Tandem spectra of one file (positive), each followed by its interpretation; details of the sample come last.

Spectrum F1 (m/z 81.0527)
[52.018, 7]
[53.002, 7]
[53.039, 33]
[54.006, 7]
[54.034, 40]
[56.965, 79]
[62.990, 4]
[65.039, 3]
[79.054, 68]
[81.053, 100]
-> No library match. No confident formula. RT 11.0 min.

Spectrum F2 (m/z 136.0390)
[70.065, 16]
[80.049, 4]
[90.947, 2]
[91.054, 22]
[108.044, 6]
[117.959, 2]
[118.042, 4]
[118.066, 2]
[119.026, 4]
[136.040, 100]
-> Ion formula probably C7H6NO2+. RT 10.8 min.

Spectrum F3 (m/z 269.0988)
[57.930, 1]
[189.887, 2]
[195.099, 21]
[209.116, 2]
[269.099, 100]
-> Ion formula probably C11H18NaO6+. RT 11.2 min.
Peak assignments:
195.099 C9H16NaO3+ (C2H2O3 lost)
269.099 precursor

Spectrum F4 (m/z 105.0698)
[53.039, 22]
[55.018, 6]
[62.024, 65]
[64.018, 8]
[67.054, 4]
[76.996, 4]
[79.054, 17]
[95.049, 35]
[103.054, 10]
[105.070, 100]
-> Composition C8H9+; not identified further. RT 11.1 min.

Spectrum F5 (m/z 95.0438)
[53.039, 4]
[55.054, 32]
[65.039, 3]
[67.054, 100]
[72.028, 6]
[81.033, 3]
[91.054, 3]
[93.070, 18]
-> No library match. No confident formula. RT 10.9 min.

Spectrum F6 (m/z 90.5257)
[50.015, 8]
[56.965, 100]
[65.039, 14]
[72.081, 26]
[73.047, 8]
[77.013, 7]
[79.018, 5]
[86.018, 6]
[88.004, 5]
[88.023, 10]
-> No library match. No confident formula. RT 10.9 min.

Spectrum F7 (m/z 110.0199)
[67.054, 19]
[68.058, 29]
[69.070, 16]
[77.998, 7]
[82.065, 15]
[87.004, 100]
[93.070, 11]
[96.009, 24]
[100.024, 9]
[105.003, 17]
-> Probably not a sample metabolite as such: magnesium adduct ion, MgC2H4N3O+. A better scan would help confirm this. RT 11.0 min.

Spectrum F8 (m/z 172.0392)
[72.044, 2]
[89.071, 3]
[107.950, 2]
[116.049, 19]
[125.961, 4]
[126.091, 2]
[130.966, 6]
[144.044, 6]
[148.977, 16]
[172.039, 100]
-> Composition C10H6NO2+; not identified further. Another ion of the same compound would help confirm this. RT 11.2 min.

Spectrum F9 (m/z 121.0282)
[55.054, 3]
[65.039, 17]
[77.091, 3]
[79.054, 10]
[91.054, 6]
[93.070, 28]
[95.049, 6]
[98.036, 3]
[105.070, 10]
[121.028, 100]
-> Composition C7H5O2+; not identified further. RT 11.0 min.

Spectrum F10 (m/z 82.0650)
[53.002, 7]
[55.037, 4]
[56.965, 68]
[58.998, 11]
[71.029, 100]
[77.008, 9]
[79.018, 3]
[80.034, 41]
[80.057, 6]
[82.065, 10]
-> Composition C5H8N+; not identified further. Another ion of the same compound would help confirm this. Much of the strong signal is not assigned to this ion. RT 10.9 min.

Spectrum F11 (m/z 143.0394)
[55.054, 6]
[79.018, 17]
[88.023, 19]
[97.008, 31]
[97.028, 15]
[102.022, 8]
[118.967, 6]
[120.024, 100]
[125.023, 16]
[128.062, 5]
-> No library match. No confident formula. RT 11.0 min.

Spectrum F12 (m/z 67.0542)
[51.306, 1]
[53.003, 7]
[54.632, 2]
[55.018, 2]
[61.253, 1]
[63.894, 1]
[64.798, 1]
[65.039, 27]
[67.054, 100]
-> Composition C5H7+; not identified further. RT 10.9 min.

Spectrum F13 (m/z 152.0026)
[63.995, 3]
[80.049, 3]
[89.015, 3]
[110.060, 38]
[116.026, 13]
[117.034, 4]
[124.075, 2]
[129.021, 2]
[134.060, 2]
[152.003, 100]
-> Ion formula probably C5H8Cl2N+. RT 10.9 min.

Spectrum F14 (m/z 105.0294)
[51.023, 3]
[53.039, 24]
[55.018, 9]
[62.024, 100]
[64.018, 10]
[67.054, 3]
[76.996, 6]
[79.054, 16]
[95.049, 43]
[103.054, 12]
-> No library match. No confident formula. Mass differences fit HNCO to 62.024. Fragments with one fitting formula: 55.018 C3H3O+, 53.039 C4H5+. RT 11.1 min.

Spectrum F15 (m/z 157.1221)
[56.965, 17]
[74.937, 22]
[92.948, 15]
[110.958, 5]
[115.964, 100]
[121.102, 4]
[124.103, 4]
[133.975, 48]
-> Ion formula probably C9H17O2+. Another ion of the same compound would help confirm this. Much of the strong signal is not assigned to this ion. RT 11.1 min.

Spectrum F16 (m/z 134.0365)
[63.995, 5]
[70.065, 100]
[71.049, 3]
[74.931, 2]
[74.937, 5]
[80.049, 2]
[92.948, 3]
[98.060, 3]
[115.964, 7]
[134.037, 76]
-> Ion formula probably C6H9KN+. Another ion of the same compound would help confirm this. RT 10.9 min.
Peak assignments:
70.065 C4H8N+ (C2HK lost)
134.037 precursor

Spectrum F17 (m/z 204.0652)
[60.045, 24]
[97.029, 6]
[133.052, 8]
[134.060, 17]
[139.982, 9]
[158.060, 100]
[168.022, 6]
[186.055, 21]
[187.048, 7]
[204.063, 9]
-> Tentatively Indole-3-pyrubate, O=C(O)C(=O)Cc1c[nH]c2ccccc12 (C11H9NO3, [M+H]+). RT 11.1 min.
Peak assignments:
97.029 C5H5O2+ (C6H5NO lost)
134.060 C8H8NO+ (C3H2O2 lost)
158.060 C10H8NO+ (CH2O2 lost)
186.055 C11H8NO2+ (H2O lost)
204.063 precursor
Possible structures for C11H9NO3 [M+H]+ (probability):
Indole-3-pyrubate, O=C(O)C(=O)Cc1c[nH]c2ccccc12 (0.67)
3-(1H-indol-2-yl)-2-oxopropanoic acid, O=C(O)C(=O)Cc1cc2ccccc2[nH]1 (0.03)
none of these (0.30)

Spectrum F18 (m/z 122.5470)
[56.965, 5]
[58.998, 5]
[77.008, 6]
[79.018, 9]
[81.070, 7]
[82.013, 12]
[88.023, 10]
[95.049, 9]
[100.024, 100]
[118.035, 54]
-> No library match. No confident formula. RT 11.2 min.

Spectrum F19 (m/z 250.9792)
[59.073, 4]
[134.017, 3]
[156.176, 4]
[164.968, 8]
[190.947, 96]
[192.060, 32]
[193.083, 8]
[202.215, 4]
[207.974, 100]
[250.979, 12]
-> Likely inorganic or metal-containing ion. RT 11.0 min.

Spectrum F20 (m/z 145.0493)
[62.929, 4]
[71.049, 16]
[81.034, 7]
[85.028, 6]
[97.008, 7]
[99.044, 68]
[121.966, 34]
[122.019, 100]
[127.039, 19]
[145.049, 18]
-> Composition C6H9O4+; not identified further. Much of the strong signal is not assigned to this ion. RT 11.1 min.

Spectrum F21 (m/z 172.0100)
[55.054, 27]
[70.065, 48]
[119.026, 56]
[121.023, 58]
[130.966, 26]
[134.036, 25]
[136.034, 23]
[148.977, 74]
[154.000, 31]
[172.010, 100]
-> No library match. No confident formula. Mass differences fit H2O to 154.000, HCl to 136.034. RT 10.9 min.

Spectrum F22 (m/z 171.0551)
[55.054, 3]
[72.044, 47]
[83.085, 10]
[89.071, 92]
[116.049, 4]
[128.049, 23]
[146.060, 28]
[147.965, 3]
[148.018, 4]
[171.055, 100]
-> Composition C10H7N2O+; not identified further. Another ion of the same compound would help confirm this. RT 11.0 min.

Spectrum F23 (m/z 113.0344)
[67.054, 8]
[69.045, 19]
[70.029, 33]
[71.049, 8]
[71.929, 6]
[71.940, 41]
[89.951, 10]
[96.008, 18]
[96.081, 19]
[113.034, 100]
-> Tentatively Uracil, O=c1cc[nH]c(=O)[nH]1 (C4H4N2O2, [M+H]+). RT 11.2 min.

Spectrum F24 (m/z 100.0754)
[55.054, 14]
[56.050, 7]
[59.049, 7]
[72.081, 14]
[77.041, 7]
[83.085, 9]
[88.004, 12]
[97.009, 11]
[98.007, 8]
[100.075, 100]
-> Composition C5H10NO+; not identified further. RT 10.8 min.

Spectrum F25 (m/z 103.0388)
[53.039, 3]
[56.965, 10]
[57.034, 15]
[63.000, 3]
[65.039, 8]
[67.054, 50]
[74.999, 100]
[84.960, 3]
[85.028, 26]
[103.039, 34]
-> Likely formula C4H6O3 ([M+H]+, ion C4H7O3+). Much of the strong signal is not assigned to this ion. RT 10.9 min.

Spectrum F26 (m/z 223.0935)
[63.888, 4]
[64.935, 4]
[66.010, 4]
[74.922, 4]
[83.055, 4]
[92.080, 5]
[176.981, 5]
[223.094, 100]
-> Ion formula probably C10H16NaO4+. A better scan would help confirm this. RT 10.9 min.

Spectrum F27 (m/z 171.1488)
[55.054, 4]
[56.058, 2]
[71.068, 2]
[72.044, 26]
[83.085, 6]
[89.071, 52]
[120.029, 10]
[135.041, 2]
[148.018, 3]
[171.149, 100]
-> Likely formula C9H18N2O ([M+H]+, ion C9H19N2O+). RT 10.9 min.
Peak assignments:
55.054 C4H7+ (C5H12N2O lost)
72.044 C3H6NO+ (C6H13N lost)
83.085 C6H11+ (C3H8N2O lost)
89.071 C3H9N2O+ (C6H10 lost)
171.149 precursor
Possible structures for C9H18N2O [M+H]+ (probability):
3-Cyclohexyl-1,1-dimethylurea, CN(C)C(=O)NC1CCCCC1 (0.27)
none of these (0.73)

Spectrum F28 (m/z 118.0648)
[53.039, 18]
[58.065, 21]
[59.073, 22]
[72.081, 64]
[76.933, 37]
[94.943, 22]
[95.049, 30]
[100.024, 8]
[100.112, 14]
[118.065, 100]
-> Composition C8H8N+; not identified further. RT 10.8 min.

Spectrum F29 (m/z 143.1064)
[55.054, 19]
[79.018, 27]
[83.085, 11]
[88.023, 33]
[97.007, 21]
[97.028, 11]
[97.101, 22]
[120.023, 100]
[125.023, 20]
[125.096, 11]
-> Likely formula C8H14O2 ([M+H]+, ion C8H15O2+). Much of the strong signal is not assigned to this ion. RT 11.2 min.

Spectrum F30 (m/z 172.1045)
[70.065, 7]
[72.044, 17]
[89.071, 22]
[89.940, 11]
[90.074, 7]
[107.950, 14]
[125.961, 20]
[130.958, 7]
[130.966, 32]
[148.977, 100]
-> Ion formula probably C9H15O3+. The selected precursor is its M+1 isotope peak. RT 11.1 min.

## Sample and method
Source: Homo sapiens
Run details: material: serum (reference material SRM 909c); method: LC-MS/MS positive, data-dependent MS2 setting IE2
Study: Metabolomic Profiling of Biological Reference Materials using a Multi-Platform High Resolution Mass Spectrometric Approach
Keywords: Metabolomics, Biofluid
Repository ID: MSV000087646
